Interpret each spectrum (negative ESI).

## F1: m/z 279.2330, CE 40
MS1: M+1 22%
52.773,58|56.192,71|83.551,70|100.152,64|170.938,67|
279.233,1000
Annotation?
Ion formula probably C18H31O2-. This scan alone may not settle the call. Retention time: 2.0 min.

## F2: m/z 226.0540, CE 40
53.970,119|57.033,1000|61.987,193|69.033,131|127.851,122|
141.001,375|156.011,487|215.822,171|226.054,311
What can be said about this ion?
Ion formula probably C10H12NO3S-. Retention time: 2.2 min.

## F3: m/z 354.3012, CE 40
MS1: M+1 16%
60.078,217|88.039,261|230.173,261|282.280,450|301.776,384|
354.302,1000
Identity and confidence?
Ion formula probably C21H40NO3-. This scan alone may not settle the call. Retention time: 2.1 min.

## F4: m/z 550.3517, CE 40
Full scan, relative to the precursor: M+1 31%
78.958,501 (O3P-)|96.018,244|224.860,233|283.731,248|301.796,280|
490.330,1000 (C25H49NO6P- (loss of C2H4O2))
Annotation?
C27H53NO8P-; most likely C26H52NO6P as [M+HCOO]-. No structure assigned. Retention time: 2.0 min.

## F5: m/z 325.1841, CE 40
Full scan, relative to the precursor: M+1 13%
106.099,58|127.167,57|153.999,53|180.222,76|183.011,406 (C8H7O3S- (loss of C10H22))|
301.807,88|325.185,1000 (C18H29O3S- precursor)
Which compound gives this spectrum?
Tentatively 4-dodecan-3-ylbenzenesulfonic acid, CCCCCCCCCC(CC)c1ccc(S(=O)(=O)O)cc1 or a related isomer (C18H30O3S, [M-H]-). Class: Benzene and substituted derivatives. This scan alone may not settle the call. Retention time: 2.1 min.
Candidates for C18H30O3S [M-H]-, with the chance of each: 4-dodecan-3-ylbenzenesulfonic acid, CCCCCCCCCC(CC)c1ccc(S(=O)(=O)O)cc1 (0.22); Dodecylbenzenesulfonic acid, CCCCCCCCCCCCc1ccc(S(=O)(=O)O)cc1 (0.07); 4-dodecan-4-ylbenzenesulfonic acid, CCCCCCCCC(CCC)c1ccc(S(=O)(=O)O)cc1 (0.05); 4-dodecan-6-ylbenzenesulfonic acid, CCCCCCC(CCCCC)c1ccc(S(=O)(=O)O)cc1 (0.05); 4-dodecan-5-ylbenzenesulfonic acid, CCCCCCCC(CCCC)c1ccc(S(=O)(=O)O)cc1 (0.05); none of these (0.56)

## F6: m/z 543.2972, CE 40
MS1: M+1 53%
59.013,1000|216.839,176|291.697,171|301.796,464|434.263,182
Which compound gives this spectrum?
Ion formula probably C31H43O8-. Retention time: 2.2 min.

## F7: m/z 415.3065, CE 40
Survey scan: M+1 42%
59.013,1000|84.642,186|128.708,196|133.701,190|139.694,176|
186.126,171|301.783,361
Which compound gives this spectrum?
Ion formula probably C23H43O6-. This scan alone may not settle the call. Retention time: 2.0 min.

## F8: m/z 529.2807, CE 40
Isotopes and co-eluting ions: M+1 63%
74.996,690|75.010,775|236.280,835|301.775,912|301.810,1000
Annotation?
Ion formula probably C30H41O8-. This scan alone may not settle the call. Much of the strong signal is not assigned to this ion. Retention time: 2.2 min.

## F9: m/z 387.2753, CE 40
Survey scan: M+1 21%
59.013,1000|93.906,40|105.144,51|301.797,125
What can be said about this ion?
Ion formula probably C21H39O6-. This scan alone may not settle the call. Retention time: 2.2 min.

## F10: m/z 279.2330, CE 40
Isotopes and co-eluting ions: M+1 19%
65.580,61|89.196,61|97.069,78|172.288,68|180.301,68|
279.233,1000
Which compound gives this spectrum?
Ion formula probably C18H31O2-. This scan alone may not settle the call. Retention time: 2.1 min.

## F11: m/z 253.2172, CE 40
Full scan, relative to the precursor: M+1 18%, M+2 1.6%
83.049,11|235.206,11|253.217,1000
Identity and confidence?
Ion formula probably C16H29O2-. This scan alone may not settle the call. Retention time: 2.2 min.

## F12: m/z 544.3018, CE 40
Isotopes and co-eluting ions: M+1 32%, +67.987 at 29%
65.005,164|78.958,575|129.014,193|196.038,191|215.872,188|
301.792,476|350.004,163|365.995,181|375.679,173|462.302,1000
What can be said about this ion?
Ion formula probably C31H43O8-. What was isolated is the M+1 isotope of that ion. Retention time: 2.1 min.

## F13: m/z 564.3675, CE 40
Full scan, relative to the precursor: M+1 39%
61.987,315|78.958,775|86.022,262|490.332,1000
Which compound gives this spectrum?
Ion formula probably C28H55NO8P-. This scan alone may not settle the call. Retention time: 2.0 min.

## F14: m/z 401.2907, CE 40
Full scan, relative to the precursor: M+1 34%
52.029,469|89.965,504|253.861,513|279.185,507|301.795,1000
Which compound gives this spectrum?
Ion formula probably C22H41O6-. This scan alone may not settle the call. Much of the strong signal is not assigned to this ion. Retention time: 2.2 min.

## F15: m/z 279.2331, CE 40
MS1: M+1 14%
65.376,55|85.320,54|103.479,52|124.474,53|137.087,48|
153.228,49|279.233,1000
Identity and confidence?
Ion formula probably C18H31O2-. This scan alone may not settle the call. Retention time: 2.2 min.

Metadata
Source: Homo sapiens; Rickettsia parkeri
Acquired on: Thermo Q Exactive HF hybrid Orbitrap
Treatment: Rickettsia parkeri infection
Time: 4 days
Material: A549 cells
Strain: A549
Study: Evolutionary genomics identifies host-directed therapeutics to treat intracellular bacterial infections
